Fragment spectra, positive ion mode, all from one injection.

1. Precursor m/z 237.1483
56.9652:170 83.0493:212[C5H7O+ loss of C9H14O2] 83.0857:310[C6H11+ loss of C8H10O3] 87.0440:127[C4H7O2+ loss of C10H14O] 95.0858:148[C7H11+ loss of C7H10O3] 107.0855:216[C8H11+ loss of C6H10O3] 109.0650:176[C7H9O+ loss of C7H12O2] 109.1012:228[C8H13+ loss of C6H8O3] 111.0439:207[C6H7O2+ loss of C8H14O] 121.1010:136[C9H13+ loss of C5H8O3] 128.9858:127 133.1013:144[C10H13+ loss of C4H8O3] 137.0961:162[C9H13O+ loss of C5H8O2] 146.9964:140 149.1325:257[C11H17+ loss of C3H4O3] 153.0910:144[C9H13O2+ loss of C5H8O] 159.1166:206[C12H15+ loss of C2H6O3] 161.0963:231[C11H13O+ loss of C3H8O2] 172.9761:183 177.1271:264[C12H17O+ loss of C2H4O2] 178.1223:358 179.1067:500[C11H15O2+ loss of C3H6O] 190.9862:942 195.1381:607[C12H19O2+ loss of C2H2O] 205.1214:204[C13H17O2+ loss of CH4O] 208.9969:519 220.1458:323[C14H20O2+•] 237.1485:999[C14H21O3+ (precursor)]
Ion C14H21O3+, likely [M+H]+ of C14H20O3; structure open. Retention time: 200 s.
Ranked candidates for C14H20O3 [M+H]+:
CC(=O)C=C(C)C12OOC(C=C1C)CC2(C)C: 43%
3-acetyl-6-methyl-6-(4-oxopentyl)cyclohex-2-en-1-one, CC(=O)CCCC1(C)CCC(C(C)=O)=CC1=O: 7%
CC(=O)C=CC12OC1(C)C1(CCC2(C)C)CO1: 6%
CC(=O)C=CC1(C)C(=O)C2(CCC1(C)C)CO2: 3%
other: 41%

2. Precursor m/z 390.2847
67.0545:440[C5H7+] 71.0494:347[C4H7O+] 79.0544:313[C6H7+] 81.0700:815[C6H9+] 93.0698:327[C7H9+] 95.0492:245[C6H7O+] 95.0854:387[C7H11+] 97.0648:837[C6H9O+] 99.0804:251[C6H11O+] 107.0855:305[C8H11+] 109.0648:712[C7H9O+] 109.1011:248[C8H13+] 119.0855:252[C9H11+] 121.1012:421[C9H13+] 125.0961:252[C8H13O+] 131.0855:316[C10H11+] 149.0233:999[C8H5O3+] 149.0961:282[C10H13O+] 163.1117:330[C11H15O+] 193.1222:345[C12H17O2+ loss of C8H23NO4] 273.1847:245[C18H25O2+ loss of C2H15NO4] 285.0385:836 286.0420:878 305.2094:406[C19H29O3+ loss of CH11NO3] 323.2209:272[C19H31O4+ loss of CH9NO2] 337.2370:254[C20H33O4+ loss of 2 H2O + NH3] 339.0499:325 340.0531:583
Ion formula probably C20H40NO6+. This spectrum alone may not be enough to confirm it. Retention time: 205 s.

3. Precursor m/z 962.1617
285.0387:762[C15H9O6+] 303.0490:139[C15H11O7+] 339.0500:999[C18H11O7+] 340.0534:62 357.0604:957[C18H13O8+] 358.0638:61
Likely Fumarprotocetraric Acid, Cc1cc(O)c(C=O)c2c1C(=O)Oc1c(COC(=O)C=CC(=O)O)c(O)c(C(=O)O)c(C)c1O2 (C22H16O12, [2M+NH4]+). Class: Depsides and depsidones. This ion alone may not settle the call. Retention time: 202 s.

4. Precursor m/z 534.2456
57.0339:452[C3H5O+] 67.0545:266[C5H7+] 69.0702:134[C5H9+] 79.0544:343[C6H7+] 81.0700:319[C6H9+] 91.0542:449[C7H7+] 93.0699:459[C7H9+] 95.0855:262[C7H11+] 97.0284:521[C5H5O2+] 103.0389:885[C4H7O3+] 105.0699:373[C8H9+] 107.0855:199[C8H11+] 117.0698:261[C9H9+] 119.0855:437[C9H11+] 121.1012:136[C9H13+] 129.0698:147[C10H9+] 131.0855:390[C10H11+] 133.1011:301[C10H13+] 145.1012:361[C11H13+] 147.0804:213[C10H11O+] 157.0496:164[C7H9O4+] 157.1011:133[C12H13+] 159.1168:179[C12H15+] 169.1011:214[C13H13+] 187.1481:275[C14H19+] 211.1482:245[C16H19+] 229.1587:288[C16H21O+] 385.1777:999[C20H30ClO5+ loss of C5H11NO4]
Ion C25H41ClNO9+, likely [M+NH4]+ of C25H37ClO9; structure open. This ion alone may not settle the call. Retention time: 206 s.

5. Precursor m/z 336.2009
67.0546:119[C5H7+] 71.0494:197[C4H7O+] 79.0544:50[C6H7+] 81.0701:108[C6H9+] 91.0541:85[C7H7+] 93.0697:128[C7H9+] 95.0491:42[C6H7O+] 95.0855:214[C7H11+] 99.0806:59[C6H11O+] 107.0853:41[C8H11+] 109.0648:73[C7H9O+] 109.1011:342[C8H13+] 119.0855:356[C9H11+] 121.1011:47[C9H13+] 131.0853:47[C10H11+] 135.0802:49[C9H11O+] 137.0961:999[C9H13O+ loss of C6H17NO6] 145.1014:50[C11H13+ loss of C4H17NO7] 155.1064:81[C9H15O2+ loss of C6H15NO5] 169.1223:394[C10H17O2+ loss of C5H13NO5] 173.1174:64[C9H17O3+ loss of C6H13NO4] 187.1329:357[C10H19O3+ loss of C5H11NO4] 201.1486:631[C11H21O3+ loss of C4H9NO4] 257.0806:93 285.0747:101
Ion formula probably C15H30NO7+. Retention time: 204 s.

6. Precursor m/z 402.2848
57.0703:594[C4H9+] 67.0545:513[C5H7+] 69.0702:220[C5H9+] 79.0543:247[C6H7+] 81.0700:680[C6H9+] 91.0541:300[C7H7+] 93.0699:490[C7H9+] 95.0855:592[C7H11+] 105.0701:419[C8H9+] 107.0854:399[C8H11+] 109.1011:503[C8H13+] 119.0854:735[C9H11+] 121.1010:553[C9H13+] 127.1115:255[C8H15O+] 131.0852:311[C10H11+] 133.1009:525[C10H13+] 137.0958:547[C9H13O+] 141.1275:232[C9H17O+] 147.1167:287[C11H15+] 149.0962:210[C10H13O+] 151.1120:252[C10H15O+] 173.1327:226[C13H17+] 201.1121:217[C10H17O4+] 215.1275:410[C11H19O4+ loss of C10H21NO2] 313.2521:231 331.2632:950 349.2738:999 365.2309:401
Ion C21H40NO6+, likely [M+NH4]+ of C21H36O6; structure open. Retention time: 197 s.

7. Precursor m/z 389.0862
285.0388:999[C15H9O6+ loss of C4H8O3] 286.0421:61 303.0491:229[C15H11O7+ loss of C4H6O2] 339.0500:706[C18H11O7+ loss of CH6O2] 340.0533:59 357.0604:103[C18H13O8+ loss of CH4O]
Likely 9'-methylprotocetraric acid, COCc1c(O)c(C(=O)O)c(C)c2c1OC(=O)c1c(C)cc(O)c(C=O)c1O2 or a close isomer (C19H16O9, [M+H]+). Retention time: 206 s.
Ranked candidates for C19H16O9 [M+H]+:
9'-methylprotocetraric acid, COCc1c(O)c(C(=O)O)c(C)c2c1OC(=O)c1c(C)cc(O)c(C=O)c1O2: 44%
other: 56%

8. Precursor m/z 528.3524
58.0655:84[C3H8N+] 144.1018:86[C7H14NO2+] 162.1125:41[C7H16NO3+] 236.1491:999[C10H22NO5+] 237.1525:44 390.2480:45[C19H36NO7+ loss of C9H14O] 423.2738:86[C24H39O6+ loss of C4H11NO2] 510.3421:171[C28H48NO7+ loss of H2O] 528.3527:239[C28H50NO8+ (precursor)]
Tentatively the lipid LDGTS 18:3;O2 (C28H49NO8, [M+H]+). Retention time: 204 s.

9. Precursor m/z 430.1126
221.0683:43 267.0647:66[C16H11O4+ loss of C5H9NO5] 285.0387:841[C15H9O6+ loss of C6H11NO3] 286.0420:50 295.0594:98[C17H11O5+ loss of C4H9NO4] 303.0490:125[C15H11O7+ loss of C6H9NO2] 311.0542:45[C17H11O6+ loss of C4H9NO3] 313.0703:49[C17H13O6+ loss of C4H7NO3] 327.0492:85[C17H11O7+ loss of C4H9NO2] 339.0499:999[C18H11O7+ loss of C3H9NO2] 340.0534:74 357.0605:107[C18H13O8+ loss of C3H7NO] 398.0870:757[C20H16NO8+ loss of CH4O] 399.0909:65 412.1023:257[C21H18NO8+ loss of H2O] 430.1131:667[C21H20NO9+ (precursor)]
Ion C21H20NO9+, likely [M+H]+ of C21H19NO9; structure open. Class: Depsides and depsidones. Retention time: 207 s.

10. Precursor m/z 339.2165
57.0338:129[C3H5O+] 67.0546:134[C5H7+] 79.0544:110[C6H7+] 81.0700:140[C6H9+] 93.0699:131[C7H9+] 95.0491:100[C6H7O+] 97.1014:130[C7H13+] 107.0855:170[C8H11+] 109.0648:268[C7H9O+] 109.1012:195[C8H13+] 113.0597:215[C6H9O2+] 119.0855:150[C9H11+] 121.0650:118[C8H9O+] 123.0804:179[C8H11O+] 125.0958:164[C8H13O+] 135.0804:212[C9H11O+] 137.0963:130[C9H13O+] 147.0806:103[C10H11O+ loss of C9H20O4] 153.0909:260[C9H13O2+ loss of C10H18O3] 159.0809:106[C11H11O+ loss of C8H20O4] 173.1172:207[C9H17O3+ loss of C10H14O2] 233.1539:99[C15H21O2+ loss of C4H10O3] 249.1488:129[C15H21O3+ loss of C4H10O2] 271.1689:170[C18H23O2+ loss of CH8O3] 285.0388:900 289.1792:999[C18H25O3+ loss of CH6O2] 303.0491:234 321.2052:143[C19H29O4+ loss of H2O]
Ion C19H31O5+, likely [M+H]+ of C19H30O5; structure open. Retention time: 195 s.

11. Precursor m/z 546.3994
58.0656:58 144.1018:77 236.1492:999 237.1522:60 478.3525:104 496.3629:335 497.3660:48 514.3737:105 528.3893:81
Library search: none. Candidate ion formulas, none certain: C29H56NO8+ 0.87. Top candidate: [M+H]+ of C29H55NO8. Under C29H56NO8+: fragments: 528.3893 C29H54NO7+, 514.3737 C28H52NO7+, 496.3629 C28H50NO6+, 478.3525 C28H48NO5+, 236.1492 C10H22NO5+, 144.1018 C7H14NO2+, 58.0656 C3H8N+. Mass differences fit CH4O to 514.3737. Retention time: 199 s.

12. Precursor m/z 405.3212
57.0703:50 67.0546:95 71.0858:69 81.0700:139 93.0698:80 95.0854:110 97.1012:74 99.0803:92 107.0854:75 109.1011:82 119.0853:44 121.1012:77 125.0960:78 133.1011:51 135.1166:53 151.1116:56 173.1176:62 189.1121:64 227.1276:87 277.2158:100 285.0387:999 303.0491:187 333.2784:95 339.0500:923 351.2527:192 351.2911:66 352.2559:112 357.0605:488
Ion C22H45O6+, likely [M+H]+ of C22H44O6; structure open. Some main peaks are unassigned, so the spectrum may be mixed. Retention time: 207 s.

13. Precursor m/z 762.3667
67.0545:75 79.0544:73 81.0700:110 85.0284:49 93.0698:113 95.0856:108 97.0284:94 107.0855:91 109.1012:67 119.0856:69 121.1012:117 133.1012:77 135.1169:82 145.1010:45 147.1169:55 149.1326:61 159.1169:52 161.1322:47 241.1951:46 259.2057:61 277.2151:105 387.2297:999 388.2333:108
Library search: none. Formula: undetermined. Fragments with one fitting formula: 159.1169 C12H15+, 149.1326 C11H17+, 147.1169 C11H15+, 135.1169 C10H15+, 133.1012 C10H13+, 121.1012 C9H13+, 119.0856 C9H11+, 109.1012 C8H13+, 107.0855 C8H11+, 95.0856 C7H11+, 93.0698 C7H9+, 81.0700 C6H9+, 79.0544 C6H7+, 67.0545 C5H7+. Retention time: 196 s.

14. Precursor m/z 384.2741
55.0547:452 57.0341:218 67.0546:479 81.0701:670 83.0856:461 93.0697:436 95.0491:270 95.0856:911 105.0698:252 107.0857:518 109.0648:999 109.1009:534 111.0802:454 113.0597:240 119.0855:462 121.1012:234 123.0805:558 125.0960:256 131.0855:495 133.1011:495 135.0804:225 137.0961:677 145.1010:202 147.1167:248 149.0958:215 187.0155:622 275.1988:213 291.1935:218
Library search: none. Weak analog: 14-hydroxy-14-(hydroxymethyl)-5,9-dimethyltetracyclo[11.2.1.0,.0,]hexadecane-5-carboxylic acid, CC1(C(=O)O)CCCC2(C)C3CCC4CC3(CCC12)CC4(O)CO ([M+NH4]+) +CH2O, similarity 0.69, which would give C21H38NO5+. Candidate ion formulas, none certain: C21H38NO5+ 0.72. Under C21H38NO5+: fragment formulas: 291.1935 C18H27O3+, 275.1988 C18H27O2+, 149.0958 C10H13O+, 147.1167 C11H15+, 145.1010 C11H13+, 137.0961 C9H13O+, 135.0804 C9H11O+, 133.1011 C10H13+, 131.0855 C10H11+, 125.0960 C8H13O+, 123.0805 C8H11O+, 121.1012 C9H13+, 119.0855 C9H11+, 113.0597 C6H9O2+, 111.0802 C7H11O+, 109.1009 C8H13+, 109.0648 C7H9O+, 107.0857 C8H11+, 105.0698 C8H9+, 95.0856 C7H11+, 95.0491 C6H7O+, 93.0697 C7H9+, 83.0856 C6H11+, 81.0701 C6H9+, 67.0546 C5H7+, 57.0341 C3H5O+, 55.0547 C4H7+. Retention time: 199 s.

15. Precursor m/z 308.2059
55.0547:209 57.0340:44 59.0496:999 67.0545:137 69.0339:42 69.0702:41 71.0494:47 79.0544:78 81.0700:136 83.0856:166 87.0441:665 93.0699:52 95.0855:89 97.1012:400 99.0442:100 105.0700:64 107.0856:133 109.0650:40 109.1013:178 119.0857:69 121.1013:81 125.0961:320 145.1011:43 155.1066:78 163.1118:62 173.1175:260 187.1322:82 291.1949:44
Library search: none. Candidate ion formulas, none certain: C14H30NO6+ 0.73. Top candidate: [M+NH4]+ of C14H26O6. Under C14H30NO6+: main product ions: 187.1322 C10H19O3+, 173.1175 C9H17O3+, 163.1118 C11H15O+, 155.1066 C9H15O2+, 145.1011 C11H13+, 125.0961 C8H13O+, 121.1013 C9H13+, 119.0857 C9H11+, 109.1013 C8H13+, 109.0650 C7H9O+, 107.0856 C8H11+, 105.0700 C8H9+, 99.0442 C5H7O2+, 97.1012 C7H13+, 95.0855 C7H11+, 93.0699 C7H9+, 87.0441 C4H7O2+, 83.0856 C6H11+, 81.0700 C6H9+, 79.0544 C6H7+, 71.0494 C4H7O+, 69.0702 C5H9+, 69.0339 C4H5O+, 67.0545 C5H7+, 59.0496 C3H7O+, 57.0340 C3H5O+, 55.0547 C4H7+. Retention time: 200 s.

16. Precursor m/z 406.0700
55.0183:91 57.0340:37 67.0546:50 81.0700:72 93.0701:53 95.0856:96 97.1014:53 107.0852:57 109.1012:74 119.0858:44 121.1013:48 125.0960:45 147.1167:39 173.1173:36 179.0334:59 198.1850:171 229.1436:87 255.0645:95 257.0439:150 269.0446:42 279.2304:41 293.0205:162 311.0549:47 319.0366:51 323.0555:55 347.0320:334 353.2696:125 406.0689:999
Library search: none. Formula: undetermined. Fragments with one fitting formula: 147.1167 C11H15+, 121.1013 C9H13+, 119.0858 C9H11+, 109.1012 C8H13+, 107.0852 C8H11+, 97.1014 C7H13+, 95.0856 C7H11+, 93.0701 C7H9+, 81.0700 C6H9+, 67.0546 C5H7+, 57.0340 C3H5O+, 55.0183 C3H3O+. Retention time: 197 s.

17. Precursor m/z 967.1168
335.0520:290[C17H12NaO6+] 361.0319:598 379.0424:999 495.0526:55
Likely Fumarprotocetraric Acid, Cc1cc(O)c(C=O)c2c1C(=O)Oc1c(COC(=O)C=CC(=O)O)c(O)c(C(=O)O)c(C)c1O2 (C22H16O12, [2M+Na]+). Class: Depsides and depsidones. This ion alone may not settle the call. Retention time: 202 s.

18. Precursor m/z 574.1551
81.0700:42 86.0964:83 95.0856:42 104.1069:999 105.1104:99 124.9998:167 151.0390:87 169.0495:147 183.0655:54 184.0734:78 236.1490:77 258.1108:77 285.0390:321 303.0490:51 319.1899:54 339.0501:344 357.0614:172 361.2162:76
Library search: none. Formula: undetermined. Fragments with one fitting formula: 104.1069 C5H14NO+, 86.0964 C5H12N+. Often a marker: 104.1069 (choline); isomers are possible. Retention time: 202 s.

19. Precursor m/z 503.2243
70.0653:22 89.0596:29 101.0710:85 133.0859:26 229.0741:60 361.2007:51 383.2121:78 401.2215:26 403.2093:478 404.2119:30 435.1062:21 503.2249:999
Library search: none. Formula: undetermined. Fragments with one fitting formula: 101.0710 C4H9N2O+, 89.0596 C4H9O2+. Retention time: 198 s.

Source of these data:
Source given for the study: environmental samples
Instrument: Q Exactive
Preparation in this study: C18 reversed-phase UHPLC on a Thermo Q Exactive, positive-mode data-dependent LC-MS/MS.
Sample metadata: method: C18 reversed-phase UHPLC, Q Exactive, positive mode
Data set: EMP 500 Metabolomics
Repository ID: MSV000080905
